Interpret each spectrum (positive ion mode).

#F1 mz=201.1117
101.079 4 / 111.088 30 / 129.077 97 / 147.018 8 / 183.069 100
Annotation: Best ion formula, uncertain: C10H17O4+. This scan alone may not settle the call. Much of the strong signal is not assigned to this ion. Retention 379 s.

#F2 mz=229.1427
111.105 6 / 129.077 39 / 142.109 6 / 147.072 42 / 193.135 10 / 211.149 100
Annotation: Composition C12H21O4+; not identified further. This scan alone may not settle the call. Much of the strong signal is not assigned to this ion. Retention 381 s.

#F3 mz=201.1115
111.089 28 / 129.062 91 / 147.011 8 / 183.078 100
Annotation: Best ion formula, uncertain: C10H17O4+. This scan alone may not settle the call. Much of the strong signal is not assigned to this ion. Retention 381 s.

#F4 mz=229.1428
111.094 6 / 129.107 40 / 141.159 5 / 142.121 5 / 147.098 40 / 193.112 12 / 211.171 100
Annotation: Best ion formula, uncertain: C12H21O4+. This scan alone may not settle the call. Much of the strong signal is not assigned to this ion. Retention 382 s.

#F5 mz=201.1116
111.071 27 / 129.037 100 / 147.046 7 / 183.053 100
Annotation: Best ion formula, uncertain: C10H17O4+. This scan alone may not settle the call. Much of the strong signal is not assigned to this ion. Retention 382 s.

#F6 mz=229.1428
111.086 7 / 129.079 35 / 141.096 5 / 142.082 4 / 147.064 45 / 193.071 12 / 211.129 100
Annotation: Best ion formula, uncertain: C12H21O4+. This scan alone may not settle the call. Retention 383 s.

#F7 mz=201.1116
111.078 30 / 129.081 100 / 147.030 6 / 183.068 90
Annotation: Best ion formula, uncertain: C10H17O4+. This scan alone may not settle the call. Much of the strong signal is not assigned to this ion. Retention 383 s.

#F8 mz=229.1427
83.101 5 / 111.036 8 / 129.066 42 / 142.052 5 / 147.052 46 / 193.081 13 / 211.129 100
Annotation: Best ion formula, uncertain: C12H21O4+. This scan alone may not settle the call. Much of the strong signal is not assigned to this ion. Retention 384 s.

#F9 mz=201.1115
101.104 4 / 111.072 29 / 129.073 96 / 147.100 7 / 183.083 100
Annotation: Best ion formula, uncertain: C10H17O4+. This scan alone may not settle the call. Much of the strong signal is not assigned to this ion. Retention 384 s.

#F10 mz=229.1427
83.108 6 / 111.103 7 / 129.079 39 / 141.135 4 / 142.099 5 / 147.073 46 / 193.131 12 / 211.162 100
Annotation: Best ion formula, uncertain: C12H21O4+. This scan alone may not settle the call. Much of the strong signal is not assigned to this ion. Retention 385 s.

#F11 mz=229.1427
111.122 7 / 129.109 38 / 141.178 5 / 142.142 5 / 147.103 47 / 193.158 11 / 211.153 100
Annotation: Best ion formula, uncertain: C12H21O4+. This scan alone may not settle the call. Much of the strong signal is not assigned to this ion. Retention 387 s.

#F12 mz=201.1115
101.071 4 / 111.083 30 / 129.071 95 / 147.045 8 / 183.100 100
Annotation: Best ion formula, uncertain: C10H17O4+. This scan alone may not settle the call. Retention 387 s.

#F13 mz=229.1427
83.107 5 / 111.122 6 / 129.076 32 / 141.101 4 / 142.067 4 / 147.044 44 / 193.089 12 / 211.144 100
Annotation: Best ion formula, uncertain: C12H21O4+. This scan alone may not settle the call. Much of the strong signal is not assigned to this ion. Retention 388 s.

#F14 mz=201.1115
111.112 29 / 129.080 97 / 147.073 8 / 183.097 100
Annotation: Best ion formula, uncertain: C10H17O4+. This scan alone may not settle the call. Much of the strong signal is not assigned to this ion. Retention 388 s.

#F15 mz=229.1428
83.093 5 / 111.049 7 / 129.057 38 / 141.052 5 / 142.111 5 / 147.050 44 / 193.190 12 / 211.132 100 <C12H19O3+ (loss of H2O)>
Annotation: Ion C12H21O4+, likely [M+H]+ of C12H20O4; structure open. This scan alone may not settle the call. Retention 389 s.

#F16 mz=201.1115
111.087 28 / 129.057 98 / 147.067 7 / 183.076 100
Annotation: Best ion formula, uncertain: C10H17O4+. This scan alone may not settle the call. Much of the strong signal is not assigned to this ion. Retention 389 s.

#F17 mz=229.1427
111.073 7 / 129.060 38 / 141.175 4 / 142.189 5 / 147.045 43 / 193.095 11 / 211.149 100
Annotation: Best ion formula, uncertain: C12H21O4+. This scan alone may not settle the call. Much of the strong signal is not assigned to this ion. Retention 390 s.

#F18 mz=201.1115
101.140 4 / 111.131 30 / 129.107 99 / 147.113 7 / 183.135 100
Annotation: Best ion formula, uncertain: C10H17O4+. This scan alone may not settle the call. Much of the strong signal is not assigned to this ion. Retention 391 s.

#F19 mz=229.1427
83.089 5 / 129.053 37 <C6H9O3+ (loss of C6H12O)> / 141.135 4 / 147.083 44 / 193.129 13 / 211.134 100 <C12H19O3+ (loss of H2O)>
Annotation: Ion C12H21O4+, likely [M+H]+ of C12H20O4; structure open. Retention 391 s.

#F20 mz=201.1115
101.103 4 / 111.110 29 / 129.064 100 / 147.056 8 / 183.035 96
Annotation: Best ion formula, uncertain: C10H17O4+. This scan alone may not settle the call. Much of the strong signal is not assigned to this ion. Retention 392 s.

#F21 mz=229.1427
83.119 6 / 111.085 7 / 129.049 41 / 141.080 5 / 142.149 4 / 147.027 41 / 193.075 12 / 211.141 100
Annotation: Best ion formula, uncertain: C12H21O4+. This scan alone may not settle the call. Much of the strong signal is not assigned to this ion. Retention 392 s.

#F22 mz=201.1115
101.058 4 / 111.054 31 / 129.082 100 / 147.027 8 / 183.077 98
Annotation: Best ion formula, uncertain: C10H17O4+. This scan alone may not settle the call. Much of the strong signal is not assigned to this ion. Retention 393 s.

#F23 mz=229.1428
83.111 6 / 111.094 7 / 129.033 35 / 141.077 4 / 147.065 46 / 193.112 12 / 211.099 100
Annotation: Best ion formula, uncertain: C12H21O4+. This scan alone may not settle the call. Much of the strong signal is not assigned to this ion. Retention 394 s.

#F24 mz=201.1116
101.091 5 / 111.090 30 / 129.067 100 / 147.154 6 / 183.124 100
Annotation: Best ion formula, uncertain: C10H17O4+. This scan alone may not settle the call. Much of the strong signal is not assigned to this ion. Retention 394 s.

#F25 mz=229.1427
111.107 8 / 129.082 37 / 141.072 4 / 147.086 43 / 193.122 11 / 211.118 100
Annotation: Best ion formula, uncertain: C12H21O4+. This scan alone may not settle the call. Much of the strong signal is not assigned to this ion. Retention 395 s.

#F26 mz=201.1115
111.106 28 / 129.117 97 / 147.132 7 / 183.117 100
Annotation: Best ion formula, uncertain: C10H17O4+. This scan alone may not settle the call. Much of the strong signal is not assigned to this ion. Retention 395 s.

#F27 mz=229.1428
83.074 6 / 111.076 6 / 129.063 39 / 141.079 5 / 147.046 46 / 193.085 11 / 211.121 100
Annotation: Best ion formula, uncertain: C12H21O4+. This scan alone may not settle the call. Much of the strong signal is not assigned to this ion. Retention 396 s.

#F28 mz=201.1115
111.095 29 / 129.055 96 <C6H9O3+ (loss of C4H8O)> / 147.086 6 / 183.103 100 <C10H15O3+ (loss of H2O)>
Annotation: Best ion formula, uncertain: C10H17O4+. This scan alone may not settle the call. Retention 396 s.

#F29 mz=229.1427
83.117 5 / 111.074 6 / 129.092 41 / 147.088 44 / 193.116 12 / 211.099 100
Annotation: Best ion formula, uncertain: C12H21O4+. This scan alone may not settle the call. Much of the strong signal is not assigned to this ion. Retention 397 s.

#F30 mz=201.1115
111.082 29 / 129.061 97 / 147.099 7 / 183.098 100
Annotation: Best ion formula, uncertain: C10H17O4+. This scan alone may not settle the call. Much of the strong signal is not assigned to this ion. Retention 398 s.

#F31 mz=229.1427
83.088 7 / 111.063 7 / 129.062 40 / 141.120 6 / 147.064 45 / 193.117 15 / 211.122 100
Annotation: Best ion formula, uncertain: C12H21O4+. This scan alone may not settle the call. Much of the strong signal is not assigned to this ion. Retention 398 s.

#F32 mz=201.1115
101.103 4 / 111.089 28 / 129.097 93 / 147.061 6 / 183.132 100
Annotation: Best ion formula, uncertain: C10H17O4+. This scan alone may not settle the call. Much of the strong signal is not assigned to this ion. Retention 399 s.

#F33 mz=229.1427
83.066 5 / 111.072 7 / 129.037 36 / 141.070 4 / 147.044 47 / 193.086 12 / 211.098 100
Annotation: Best ion formula, uncertain: C12H21O4+. This scan alone may not settle the call. Much of the strong signal is not assigned to this ion. Retention 400 s.

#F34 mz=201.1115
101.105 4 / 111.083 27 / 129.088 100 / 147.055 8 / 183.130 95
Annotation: Best ion formula, uncertain: C10H17O4+. This scan alone may not settle the call. Much of the strong signal is not assigned to this ion. Retention 400 s.

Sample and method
Mass spectrometer: LTQ Orbitrap Velos (Thermo Scientific)
Study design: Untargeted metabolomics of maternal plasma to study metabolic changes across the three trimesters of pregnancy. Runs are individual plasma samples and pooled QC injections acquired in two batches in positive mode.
Run type: pooled QC
Study: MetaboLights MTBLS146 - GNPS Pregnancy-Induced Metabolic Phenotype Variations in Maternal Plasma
Keywords: Homo sapiens
